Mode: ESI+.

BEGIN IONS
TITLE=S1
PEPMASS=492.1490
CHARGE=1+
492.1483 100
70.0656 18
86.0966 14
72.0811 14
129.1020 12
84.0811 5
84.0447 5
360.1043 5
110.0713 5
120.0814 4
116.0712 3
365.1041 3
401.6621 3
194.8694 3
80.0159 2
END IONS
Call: Fragments with one fitting formula: 120.0814 C8H10N+, 116.0712 C5H10NO2+, 110.0713 C5H8N3+, 86.0966 C5H12N+, 84.0811 C5H10N+, 84.0447 C4H6NO+, 72.0811 C4H10N+, 70.0656 C4H8N+. Possible markers: 120.0814 (phenylalanine immonium), 110.0713 (histidine immonium), 86.0966 (leucine or isoleucine immonium). It comes off at 2.3 min.

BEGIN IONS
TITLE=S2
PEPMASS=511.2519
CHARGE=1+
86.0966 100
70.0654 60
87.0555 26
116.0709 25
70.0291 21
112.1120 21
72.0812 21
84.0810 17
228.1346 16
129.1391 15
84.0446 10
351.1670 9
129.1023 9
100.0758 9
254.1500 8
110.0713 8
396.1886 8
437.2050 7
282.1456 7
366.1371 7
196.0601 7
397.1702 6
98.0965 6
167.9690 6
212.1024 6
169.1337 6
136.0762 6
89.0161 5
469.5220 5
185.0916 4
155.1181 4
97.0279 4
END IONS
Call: Fragments with one fitting formula: 169.1337 C9H17N2O+, 136.0762 C8H10NO+, 129.1391 C7H17N2+, 116.0709 C5H10NO2+, 112.1120 C7H14N+, 110.0713 C5H8N3+, 100.0758 C5H10NO+, 98.0965 C6H12N+, 87.0555 C3H7N2O+, 86.0966 C5H12N+, 84.0810 C5H10N+, 84.0446 C4H6NO+, 72.0812 C4H10N+, 70.0654 C4H8N+, 70.0291 C3H4NO+. Possible markers: 86.0966 (leucine or isoleucine immonium), 84.0810 (lysine or pipecolate immonium), 70.0654 (proline immonium). It comes off at 2.4 min.

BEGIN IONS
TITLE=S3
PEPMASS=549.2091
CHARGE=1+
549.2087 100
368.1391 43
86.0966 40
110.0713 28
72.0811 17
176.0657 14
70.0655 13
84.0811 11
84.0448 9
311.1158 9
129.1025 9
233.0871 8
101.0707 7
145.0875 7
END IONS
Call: Fragments with one fitting formula: 129.1025 C6H13N2O+, 110.0713 C5H8N3+, 101.0707 C4H9N2O+, 86.0966 C5H12N+, 84.0811 C5H10N+, 84.0448 C4H6NO+, 72.0811 C4H10N+, 70.0655 C4H8N+. Possible markers: 110.0713 (histidine immonium), 86.0966 (leucine or isoleucine immonium), 84.0811 (lysine or pipecolate immonium). It comes off at 2.4 min.

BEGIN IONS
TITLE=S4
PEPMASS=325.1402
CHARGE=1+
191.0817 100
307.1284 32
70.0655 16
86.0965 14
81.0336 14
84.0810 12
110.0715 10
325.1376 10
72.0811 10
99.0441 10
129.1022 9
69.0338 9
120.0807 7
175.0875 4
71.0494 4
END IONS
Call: [M+H]+ of C15H20N2O6, probably Quinoxalinedione + 2Methyl +, Cc1cc2[nH]c(=O)c(=O)n(CC(O)C(O)C(O)CO)c2cc1C. Estimated probability 0.74. It comes off at 2.4 min.
Peak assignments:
69.0338 C4H5O+
70.0655 C4H8N+
72.0811 C4H10N+
81.0336 C5H5O+
84.0810 C5H10N+
86.0965 C5H12N+
99.0441 C5H7O2+
120.0807 C8H10N+
129.1022 C6H13N2O+ loss of C9H8O5
175.0875 C10H11N2O+ loss of C5H10O5
191.0817 C10H11N2O2+ from *n1c(=O)c(=O)[nH]c2cc(C)c(C)cc21
307.1284 C15H19N2O5+ loss of H2O
325.1376 C15H21N2O6+ (precursor)
Structure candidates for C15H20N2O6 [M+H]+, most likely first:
Quinoxalinedione + 2Methyl +, Cc1cc2[nH]c(=O)c(=O)n(CC(O)C(O)C(O)CO)c2cc1C, p=0.74
none of these, p=0.26

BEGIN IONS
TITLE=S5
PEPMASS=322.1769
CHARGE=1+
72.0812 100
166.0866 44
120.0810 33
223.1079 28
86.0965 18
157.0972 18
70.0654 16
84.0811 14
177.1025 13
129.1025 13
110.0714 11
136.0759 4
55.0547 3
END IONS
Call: [M+H]+ of C16H23N3O4; a weak lead is Val-Gly-Phe, CC(C)C(N)C(=O)NCC(=O)NC(Cc1ccccc1)C(=O)O or something close to it. Estimated probability 0.66. It comes off at 2.4 min.
Peak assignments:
70.0654 C4H8N+
72.0812 C4H10N+
84.0811 C5H10N+
86.0965 C5H12N+
110.0714 C5H8N3+
120.0810 C8H10N+
129.1025 C6H13N2O+ loss of C10H11NO3
157.0972 C7H13N2O2+ loss of C9H11NO2
166.0866 C9H12NO2+ loss of C7H12N2O2
177.1025 C10H13N2O+ loss of C6H11NO3
223.1079 C11H15N2O3+ loss of C5H9NO
Structure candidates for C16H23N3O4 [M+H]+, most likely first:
Val-Gly-Phe, CC(C)C(N)C(=O)NCC(=O)NC(Cc1ccccc1)C(=O)O, p=0.66
none of these, p=0.34

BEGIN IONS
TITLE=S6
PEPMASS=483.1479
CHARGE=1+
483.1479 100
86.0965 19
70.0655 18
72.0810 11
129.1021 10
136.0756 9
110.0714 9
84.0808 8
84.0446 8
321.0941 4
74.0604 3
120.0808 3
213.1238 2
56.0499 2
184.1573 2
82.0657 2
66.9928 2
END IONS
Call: Losses from the precursor: C6H10O5 to 321.0941. Fragments with one fitting formula: 120.0808 C8H10N+, 110.0714 C5H8N3+, 86.0965 C5H12N+, 84.0808 C5H10N+, 84.0446 C4H6NO+, 82.0657 C5H8N+, 74.0604 C3H8NO+, 72.0810 C4H10N+, 70.0655 C4H8N+, 56.0499 C3H6N+. Possible markers: 120.0808 (phenylalanine immonium), 110.0714 (histidine immonium), 86.0965 (leucine or isoleucine immonium). It comes off at 2.4 min.

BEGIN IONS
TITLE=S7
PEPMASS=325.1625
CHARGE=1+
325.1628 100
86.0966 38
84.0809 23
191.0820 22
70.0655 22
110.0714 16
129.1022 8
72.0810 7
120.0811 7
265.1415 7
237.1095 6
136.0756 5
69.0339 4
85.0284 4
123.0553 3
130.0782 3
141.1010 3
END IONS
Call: Losses from the precursor: C2H4O2 to 265.1415. Fragments with one fitting formula: 120.0811 C8H10N+, 110.0714 C5H8N3+, 86.0966 C5H12N+, 85.0284 C4H5O2+, 84.0809 C5H10N+, 72.0810 C4H10N+, 70.0655 C4H8N+, 69.0339 C4H5O+. Possible markers: 120.0811 (phenylalanine immonium), 110.0714 (histidine immonium), 86.0966 (leucine or isoleucine immonium). Candidate ion formulas, none certain: C13H21N6O4+ (score 0.26, explains 100%). It comes off at 2.5 min.

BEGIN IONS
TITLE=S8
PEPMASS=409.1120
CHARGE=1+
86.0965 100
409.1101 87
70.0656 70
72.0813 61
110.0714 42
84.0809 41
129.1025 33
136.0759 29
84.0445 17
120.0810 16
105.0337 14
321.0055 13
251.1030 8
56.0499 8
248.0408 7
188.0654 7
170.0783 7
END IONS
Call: Fragments with one fitting formula: 136.0759 C8H10NO+, 129.1025 C6H13N2O+, 120.0810 C8H10N+, 110.0714 C5H8N3+, 86.0965 C5H12N+, 84.0809 C5H10N+, 84.0445 C4H6NO+, 72.0813 C4H10N+, 70.0656 C4H8N+, 56.0499 C3H6N+. Possible markers: 136.0759 (tyrosine immonium), 120.0810 (phenylalanine immonium), 110.0714 (histidine immonium). Candidate ion formulas, none certain: C18H18N4NaO6+ (score 0.11, explains 95%). It comes off at 2.5 min.

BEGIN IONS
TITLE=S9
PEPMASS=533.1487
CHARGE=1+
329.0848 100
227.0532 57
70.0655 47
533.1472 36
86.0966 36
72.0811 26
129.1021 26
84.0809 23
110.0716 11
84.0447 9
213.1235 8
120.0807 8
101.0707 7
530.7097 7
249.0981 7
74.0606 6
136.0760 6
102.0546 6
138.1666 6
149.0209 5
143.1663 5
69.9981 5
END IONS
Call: Fragments with one fitting formula: 136.0760 C8H10NO+, 120.0807 C8H10N+, 102.0546 C4H8NO2+, 101.0707 C4H9N2O+, 86.0966 C5H12N+, 84.0809 C5H10N+, 84.0447 C4H6NO+, 74.0606 C3H8NO+, 72.0811 C4H10N+, 70.0655 C4H8N+. Possible markers: 86.0966 (leucine or isoleucine immonium), 84.0809 (lysine or pipecolate immonium), 70.0655 (proline immonium). It comes off at 2.5 min.

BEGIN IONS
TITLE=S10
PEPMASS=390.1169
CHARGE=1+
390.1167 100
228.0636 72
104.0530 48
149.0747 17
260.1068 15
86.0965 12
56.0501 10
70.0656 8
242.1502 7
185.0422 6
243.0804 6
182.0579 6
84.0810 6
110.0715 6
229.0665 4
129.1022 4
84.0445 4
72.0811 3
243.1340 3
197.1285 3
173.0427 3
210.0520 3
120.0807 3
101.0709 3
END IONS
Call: Losses from the precursor: C6H10O5 to 228.0636. Fragments with one fitting formula: 110.0715 C5H8N3+, 86.0965 C5H12N+, 84.0810 C5H10N+, 84.0445 C4H6NO+, 70.0656 C4H8N+, 56.0501 C3H6N+. Possible markers: 86.0965 (leucine or isoleucine immonium). It comes off at 2.5 min.

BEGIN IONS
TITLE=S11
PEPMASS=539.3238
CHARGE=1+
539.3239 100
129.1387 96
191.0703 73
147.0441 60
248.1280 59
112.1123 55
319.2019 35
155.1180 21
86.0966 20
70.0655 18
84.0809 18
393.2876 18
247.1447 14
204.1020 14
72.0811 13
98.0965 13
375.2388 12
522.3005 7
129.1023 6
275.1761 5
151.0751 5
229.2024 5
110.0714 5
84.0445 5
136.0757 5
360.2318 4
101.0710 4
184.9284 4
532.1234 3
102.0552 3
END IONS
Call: Likely formula C30H42N4O5 ([M+H]+, ion C30H43N4O5+). Estimated probability 0.81. It comes off at 2.5 min.
Peak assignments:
70.0655 C4H8N+
72.0811 C4H10N+
84.0445 C4H6NO+
84.0809 C5H10N+
86.0966 C5H12N+
98.0965 C6H12N+
101.0710 C4H9N2O+
110.0714 C5H8N3+
112.1123 C7H14N+
129.1023 C6H13N2O+
129.1387 C7H17N2+
136.0757 C8H10NO+
147.0441 C9H7O2+
151.0751 C9H11O2+
155.1180 C8H15N2O+
191.0703 C11H11O3+
204.1020 C12H14NO2+
229.2024 C11H25N4O+
247.1447 C14H19N2O2+
248.1280 C14H18NO3+
275.1761 C16H23N2O2+
319.2019 C18H27N2O3+
360.2318 C25H30NO+ loss of C5H13N3O4
375.2388 C20H31N4O3+ loss of C10H12O2
393.2876 C21H37N4O3+ loss of C9H6O2
539.3239 C30H43N4O5+ (precursor)
Structure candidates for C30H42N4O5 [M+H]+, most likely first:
COc1ccc(C=CC(=O)N2CCCCNCCCNC(c3ccc(O)cc3)CC(=O)NCCC2)cc1OC (in silico), p=0.11
none of these, p=0.89

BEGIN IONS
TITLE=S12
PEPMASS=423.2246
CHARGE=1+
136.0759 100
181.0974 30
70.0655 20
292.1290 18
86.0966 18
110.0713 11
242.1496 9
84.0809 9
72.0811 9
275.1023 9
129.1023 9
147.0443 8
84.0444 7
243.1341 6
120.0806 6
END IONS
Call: [M+H]+ of C20H30N4O6; a weak lead is Tyr-Gln-Leu, CC(C)CC(NC(=O)C(CCC(N)=O)NC(=O)C(N)Cc1ccc(O)cc1)C(=O)O or something close to it. Estimated probability 0.52. It comes off at 2.5 min.
Peak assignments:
70.0655 C4H8N+
72.0811 C4H10N+
84.0444 C4H6NO+
84.0809 C5H10N+
86.0966 C5H12N+
110.0713 C5H8N3+
120.0806 C8H10N+
129.1023 C6H13N2O+
136.0759 C8H10NO+
147.0443 C9H7O2+
181.0974 C9H13N2O2+
242.1496 C11H20N3O3+ loss of C9H11NO3
243.1341 C11H19N2O4+ loss of C9H12N2O2
275.1023 C14H15N2O4+ loss of C6H16N2O2
292.1290 C14H18N3O4+ loss of C6H13NO2
Structure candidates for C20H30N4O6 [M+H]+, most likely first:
Tyr-Gln-Leu, CC(C)CC(NC(=O)C(CCC(N)=O)NC(=O)C(N)Cc1ccc(O)cc1)C(=O)O, p=0.34
Tyr-Gln-Ile, CCC(C)C(NC(=O)C(CCC(N)=O)NC(=O)C(N)Cc1ccc(O)cc1)C(=O)O, p=0.11
none of these, p=0.55

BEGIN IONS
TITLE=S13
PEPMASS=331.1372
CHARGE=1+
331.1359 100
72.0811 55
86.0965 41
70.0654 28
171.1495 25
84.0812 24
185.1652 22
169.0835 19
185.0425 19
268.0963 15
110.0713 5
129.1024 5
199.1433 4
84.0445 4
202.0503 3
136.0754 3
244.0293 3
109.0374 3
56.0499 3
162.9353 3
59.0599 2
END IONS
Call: Losses from the precursor: C6H10O5 to 169.0835. Fragments with one fitting formula: 129.1024 C6H13N2O+, 110.0713 C5H8N3+, 86.0965 C5H12N+, 84.0812 C5H10N+, 84.0445 C4H6NO+, 72.0811 C4H10N+, 70.0654 C4H8N+. Possible markers: 86.0965 (leucine or isoleucine immonium), 84.0812 (lysine or pipecolate immonium), 70.0654 (proline immonium). It comes off at 2.5 min.

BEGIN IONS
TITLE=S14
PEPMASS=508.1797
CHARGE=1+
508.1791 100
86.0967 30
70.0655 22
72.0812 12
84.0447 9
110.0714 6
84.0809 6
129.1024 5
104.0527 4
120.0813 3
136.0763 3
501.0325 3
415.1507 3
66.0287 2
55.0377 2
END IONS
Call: Fragments with one fitting formula: 136.0763 C8H10NO+, 129.1024 C6H13N2O+, 120.0813 C8H10N+, 110.0714 C5H8N3+, 86.0967 C5H12N+, 84.0809 C5H10N+, 84.0447 C4H6NO+, 72.0812 C4H10N+, 70.0655 C4H8N+. Possible markers: 110.0714 (histidine immonium), 86.0967 (leucine or isoleucine immonium), 84.0809 (lysine or pipecolate immonium). It comes off at 2.5 min.

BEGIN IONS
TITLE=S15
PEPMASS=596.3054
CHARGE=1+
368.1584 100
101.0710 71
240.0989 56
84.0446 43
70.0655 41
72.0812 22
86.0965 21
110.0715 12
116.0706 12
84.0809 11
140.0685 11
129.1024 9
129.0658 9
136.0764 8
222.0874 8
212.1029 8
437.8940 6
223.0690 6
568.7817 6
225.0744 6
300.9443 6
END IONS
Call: Tentative composition C26H42N7O9+. This ion alone may not settle the call. Estimated probability 0.64. It comes off at 2.5 min.
Peak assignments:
70.0655 C4H8N+
72.0812 C4H10N+
84.0446 C4H6NO+
84.0809 C5H10N+
86.0965 C5H12N+
101.0710 C4H9N2O+
110.0715 C5H8N3+
116.0706 C5H10NO2+
129.0658 C5H9N2O2+
129.1024 C6H13N2O+
136.0764 C8H10NO+
212.1029 C9H14N3O3+
222.0874 C10H12N3O3+

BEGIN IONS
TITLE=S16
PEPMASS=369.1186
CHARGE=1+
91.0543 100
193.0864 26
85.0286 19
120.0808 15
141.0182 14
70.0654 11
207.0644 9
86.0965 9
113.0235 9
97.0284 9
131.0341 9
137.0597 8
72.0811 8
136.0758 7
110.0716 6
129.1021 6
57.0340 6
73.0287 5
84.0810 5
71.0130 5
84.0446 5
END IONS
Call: Losses from the precursor: C6H8O6 to 193.0864. Fragments with one fitting formula: 136.0758 C8H10NO+, 120.0808 C8H10N+, 113.0235 C5H5O3+, 91.0543 C7H7+, 86.0965 C5H12N+, 85.0286 C4H5O2+, 84.0810 C5H10N+, 73.0287 C3H5O2+, 72.0811 C4H10N+, 70.0654 C4H8N+, 57.0340 C3H5O+. Possible markers: 91.0543 (benzyl or tropylium). It comes off at 2.6 min.

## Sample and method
Organism or sample type: Mus musculus
Instrument: Q Exactive
Sample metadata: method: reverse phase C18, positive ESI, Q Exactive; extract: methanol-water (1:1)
Study: ABX 3D Mouse Plates 1-16
Repository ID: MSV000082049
